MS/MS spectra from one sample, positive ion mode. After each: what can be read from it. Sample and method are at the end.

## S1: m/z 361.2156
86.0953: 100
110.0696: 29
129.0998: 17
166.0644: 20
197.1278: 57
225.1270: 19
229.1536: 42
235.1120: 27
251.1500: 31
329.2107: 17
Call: Low-mass fragments fit 86.0953 C5H12N+. Often a marker: 86.0953 (leucine or isoleucine immonium); isomers are possible. No confident formula. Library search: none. It comes off at 2.3 min.

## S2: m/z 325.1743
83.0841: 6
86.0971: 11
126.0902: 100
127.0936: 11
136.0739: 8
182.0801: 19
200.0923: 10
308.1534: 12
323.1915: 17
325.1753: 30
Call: Best ion formula, uncertain: C16H25N2O5+. The call may need more than this one scan. Estimated probability 0.67. It comes off at 2.4 min.

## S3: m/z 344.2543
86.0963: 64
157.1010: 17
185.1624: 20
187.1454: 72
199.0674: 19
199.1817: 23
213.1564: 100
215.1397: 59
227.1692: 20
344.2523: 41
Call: The ion is C17H34N3O4+. This scan alone may not settle the call. It comes off at 2.4 min.

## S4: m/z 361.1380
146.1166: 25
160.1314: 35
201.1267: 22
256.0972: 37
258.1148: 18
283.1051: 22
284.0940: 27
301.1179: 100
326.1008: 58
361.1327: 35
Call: Neutral losses: H2O + NH3 to 326.1008. Best ion formula, uncertain: C18H21N2O6+. This scan alone may not settle the call. It comes off at 2.4 min.

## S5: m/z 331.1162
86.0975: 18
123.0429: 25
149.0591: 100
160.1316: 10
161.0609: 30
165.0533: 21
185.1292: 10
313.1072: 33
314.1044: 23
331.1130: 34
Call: Ranked ion formulas (unconfirmed): C10H25N2O6P2+ (56% of fragment height). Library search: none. It comes off at 2.4 min.

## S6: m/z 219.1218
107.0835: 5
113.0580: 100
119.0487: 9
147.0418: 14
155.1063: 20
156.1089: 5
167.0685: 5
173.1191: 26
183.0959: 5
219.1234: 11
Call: Neutral losses: CH2O2 + H2O to 155.1063. Best ion formula, uncertain: C10H19O5+. The call may need more than this one scan. Some main peaks are unassigned, so the spectrum may be mixed. It comes off at 2.4 min.

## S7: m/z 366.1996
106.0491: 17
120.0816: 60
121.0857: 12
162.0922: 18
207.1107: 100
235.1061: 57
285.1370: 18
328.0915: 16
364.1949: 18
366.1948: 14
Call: Best ion formula, uncertain: C18H28N3O5+. This scan alone may not settle the call. It comes off at 2.4 min.

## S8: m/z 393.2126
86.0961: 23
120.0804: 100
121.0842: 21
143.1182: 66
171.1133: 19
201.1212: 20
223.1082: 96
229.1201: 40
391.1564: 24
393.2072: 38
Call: Fragment formulas: 120.0804 C8H10N+, 86.0961 C5H12N+. Best ion formula, uncertain: C19H29N4O5+. It comes off at 2.4 min.

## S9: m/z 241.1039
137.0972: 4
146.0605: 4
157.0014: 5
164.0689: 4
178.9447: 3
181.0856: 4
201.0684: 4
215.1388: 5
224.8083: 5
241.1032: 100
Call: The ion is C10H18NaO5+. Another ion of the same compound would help confirm this. It comes off at 2.4 min.

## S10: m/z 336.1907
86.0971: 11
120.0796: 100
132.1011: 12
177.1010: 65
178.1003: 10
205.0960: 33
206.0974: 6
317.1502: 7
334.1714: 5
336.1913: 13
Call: C17H26N3O4+; most likely C17H25N3O4 as [M+H]+. No structure assigned. Estimated probability 0.96. It comes off at 2.4 min.
Possible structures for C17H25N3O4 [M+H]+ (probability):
  Gly-Phe-Leu, CC(C)CC(NC(=O)C(Cc1ccccc1)NC(=O)CN)C(=O)O 0.19
  Gly-Phe-Ile, CCC(C)C(NC(=O)C(Cc1ccccc1)NC(=O)CN)C(=O)O 0.09
  none of these 0.72

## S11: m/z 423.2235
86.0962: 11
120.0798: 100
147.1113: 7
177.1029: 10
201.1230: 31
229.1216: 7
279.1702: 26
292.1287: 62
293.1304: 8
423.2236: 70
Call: Low-mass fragments fit 147.1113 C6H15N2O2+, 120.0798 C8H10N+, 86.0962 C5H12N+. Often a marker: 120.0798 (phenylalanine immonium); isomers are possible. No confident formula. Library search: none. It comes off at 2.5 min.

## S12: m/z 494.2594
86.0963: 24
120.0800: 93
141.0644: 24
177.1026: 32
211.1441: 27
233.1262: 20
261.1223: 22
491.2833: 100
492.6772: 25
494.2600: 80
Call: C23H36N5O7+; most likely C23H35N5O7 as [M+H]+. No structure assigned. This scan alone may not settle the call. Estimated probability 0.90. It comes off at 2.5 min.

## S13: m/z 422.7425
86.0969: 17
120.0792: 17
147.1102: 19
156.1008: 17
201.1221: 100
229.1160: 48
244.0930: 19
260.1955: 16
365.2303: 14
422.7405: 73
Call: No confident formula. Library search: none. It comes off at 2.5 min.

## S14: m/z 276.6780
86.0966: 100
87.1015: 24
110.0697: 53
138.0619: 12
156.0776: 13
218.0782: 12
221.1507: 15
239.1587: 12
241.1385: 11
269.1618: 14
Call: No confident formula. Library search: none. It comes off at 2.5 min.

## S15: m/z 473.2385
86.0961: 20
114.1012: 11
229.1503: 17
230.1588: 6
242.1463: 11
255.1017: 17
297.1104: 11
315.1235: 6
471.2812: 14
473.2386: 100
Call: Best ion formula, uncertain: C24H33N4O6+. The call may need more than this one scan. It comes off at 2.5 min.

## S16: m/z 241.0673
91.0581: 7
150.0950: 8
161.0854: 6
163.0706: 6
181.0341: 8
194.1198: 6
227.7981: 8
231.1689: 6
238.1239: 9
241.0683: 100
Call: Best ion formula, uncertain: C9H14NaO6+. This scan alone may not settle the call. It comes off at 2.5 min.

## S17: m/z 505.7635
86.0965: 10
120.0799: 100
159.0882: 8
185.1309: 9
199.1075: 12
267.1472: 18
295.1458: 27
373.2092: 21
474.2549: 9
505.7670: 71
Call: Low-mass fragments fit 120.0799 C8H10N+, 86.0965 C5H12N+. Often a marker: 120.0799 (phenylalanine immonium); isomers are possible. No confident formula. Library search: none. It comes off at 2.6 min.

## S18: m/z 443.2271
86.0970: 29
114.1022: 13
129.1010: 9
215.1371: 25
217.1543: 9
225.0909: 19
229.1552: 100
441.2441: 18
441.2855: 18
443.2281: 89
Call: No confident formula. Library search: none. It comes off at 2.6 min.

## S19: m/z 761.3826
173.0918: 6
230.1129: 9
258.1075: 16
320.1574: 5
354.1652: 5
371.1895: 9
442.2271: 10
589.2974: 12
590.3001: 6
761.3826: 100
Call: C35H53N8O11+; most likely C35H52N8O11 as [M+H]+. No structure assigned. Estimated probability 0.77. It comes off at 2.6 min.

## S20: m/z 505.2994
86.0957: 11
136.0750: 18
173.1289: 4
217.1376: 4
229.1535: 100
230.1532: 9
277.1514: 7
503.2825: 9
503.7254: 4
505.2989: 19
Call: Best ion formula, uncertain: C26H41N4O6+. Estimated probability 0.60. It comes off at 2.6 min.
Possible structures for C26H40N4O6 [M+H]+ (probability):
  CCC(C)C(NC(=O)C1CCCN1C(=O)C(NC(=O)C(N)Cc1ccc(O)cc1)C(C)CC)C(=O)O 0.17
  none of these 0.83

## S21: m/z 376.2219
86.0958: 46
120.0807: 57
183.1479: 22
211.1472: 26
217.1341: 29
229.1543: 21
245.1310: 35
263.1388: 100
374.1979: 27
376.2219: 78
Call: Best ion formula, uncertain: C20H30N3O4+. Estimated probability 0.62. It comes off at 2.6 min.
Possible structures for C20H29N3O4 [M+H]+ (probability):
  Leu-Pro-Phe, CC(C)CC(N)C(=O)N1CCCC1C(=O)NC(Cc1ccccc1)C(=O)O 0.14
  Ile-Pro-Phe, CCC(C)C(N)C(=O)N1CCCC1C(=O)NC(Cc1ccccc1)C(=O)O 0.07
  Phe-Pro-Ile, CCC(C)C(NC(=O)C1CCCN1C(=O)C(N)Cc1ccccc1)C(=O)O 0.07
  CC(C)CC(N)C(=O)N1CCC(C(=O)NC(C(=O)O)c2ccccc2)CC1 0.07
  Ile-Phe-Pro, CCC(C)C(N)C(=O)NC(Cc1ccccc1)C(=O)N1CCCC1C(=O)O 0.04
  none of these 0.61

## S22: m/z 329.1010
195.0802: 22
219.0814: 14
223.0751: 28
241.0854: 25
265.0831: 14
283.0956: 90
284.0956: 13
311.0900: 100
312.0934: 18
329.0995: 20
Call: Neutral losses: H2O to 311.0900, CH2O2 to 283.0956. Main product ions: 311.0900 C18H15O5+, 283.0956 C17H15O4+, 241.0854 C15H13O3+, 223.0751 C15H11O2+. C18H17O6+; most likely C18H16O6 as [M+H]+. No structure assigned. Estimated probability 0.85. It comes off at 2.7 min.

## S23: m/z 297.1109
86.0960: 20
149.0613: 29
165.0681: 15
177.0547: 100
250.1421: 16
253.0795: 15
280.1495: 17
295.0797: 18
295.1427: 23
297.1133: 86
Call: Neutral losses: C5H8O4 to 165.0681. Low-mass fragments fit 86.0960 C5H12N+. Often a marker: 86.0960 (leucine or isoleucine immonium); isomers are possible. No confident formula. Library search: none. It comes off at 2.7 min.

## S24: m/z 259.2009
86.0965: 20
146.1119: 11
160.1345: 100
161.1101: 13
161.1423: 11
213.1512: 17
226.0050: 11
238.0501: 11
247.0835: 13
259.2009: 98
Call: The ion is C13H27N2O3+. This scan alone may not settle the call. It comes off at 2.7 min.

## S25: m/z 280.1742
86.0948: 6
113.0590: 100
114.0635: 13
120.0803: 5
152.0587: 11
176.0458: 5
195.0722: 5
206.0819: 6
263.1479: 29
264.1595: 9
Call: Neutral losses: NH3 to 263.1479. Ranked ion formulas (unconfirmed): C12H26NO6+ (39% of fragment height). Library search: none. It comes off at 2.7 min.

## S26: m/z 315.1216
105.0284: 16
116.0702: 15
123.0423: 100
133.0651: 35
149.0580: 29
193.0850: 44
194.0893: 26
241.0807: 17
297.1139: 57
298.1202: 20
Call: C18H19O5+; most likely C18H18O5 as [M+H]+. No structure assigned. Some main peaks are unassigned, so the spectrum may be mixed. It comes off at 2.7 min.

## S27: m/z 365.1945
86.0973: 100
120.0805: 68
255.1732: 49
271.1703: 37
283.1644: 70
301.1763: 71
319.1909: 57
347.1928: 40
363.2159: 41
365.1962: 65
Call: Low-mass fragments fit 120.0805 C8H10N+. Often a marker: 120.0805 (phenylalanine immonium); isomers are possible. No confident formula. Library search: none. It comes off at 2.8 min.

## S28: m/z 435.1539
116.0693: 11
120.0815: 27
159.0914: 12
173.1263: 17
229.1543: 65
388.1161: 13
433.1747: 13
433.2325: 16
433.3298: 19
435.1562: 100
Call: The ion is C19H28N2NaO6S+. Another ion of the same compound would help confirm this. It comes off at 2.8 min.

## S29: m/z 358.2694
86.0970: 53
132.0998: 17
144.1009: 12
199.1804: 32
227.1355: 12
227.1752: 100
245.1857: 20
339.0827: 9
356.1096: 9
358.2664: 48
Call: Best ion formula, uncertain: C18H36N3O4+. This scan alone may not settle the call. Estimated probability 0.89. It comes off at 2.8 min.
Possible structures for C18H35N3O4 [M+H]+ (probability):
  Leu-leu-leu, CC(C)CC(N)C(=O)NC(CC(C)C)C(=O)NC(CC(C)C)C(=O)O 0.15
  Ile-Ile-Ile, CCC(C)C(N)C(=O)NC(C(=O)NC(C(=O)O)C(C)CC)C(C)CC 0.07
  Leu-Ile-Ile, CCC(C)C(NC(=O)C(NC(=O)C(N)CC(C)C)C(C)CC)C(=O)O 0.05
  Leu-Leu-Ile, CCC(C)C(NC(=O)C(CC(C)C)NC(=O)C(N)CC(C)C)C(=O)O 0.04
  Leu-Ile-Leu, CCC(C)C(NC(=O)C(N)CC(C)C)C(=O)NC(CC(C)C)C(=O)O 0.04
  none of these 0.65

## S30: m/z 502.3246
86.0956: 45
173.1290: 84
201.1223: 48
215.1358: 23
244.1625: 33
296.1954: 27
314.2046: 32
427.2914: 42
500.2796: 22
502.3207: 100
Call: Neutral losses: C2H5NO2 to 427.2914. Low-mass fragments fit 86.0956 C5H12N+. Often a marker: 86.0956 (leucine or isoleucine immonium); isomers are possible. No confident formula. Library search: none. It comes off at 2.8 min.

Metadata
Sample origin: Mus musculus
Acquired on: maXis
Sample: treatment: control with PIC; material: feces
Project: CalTech murine model autism study
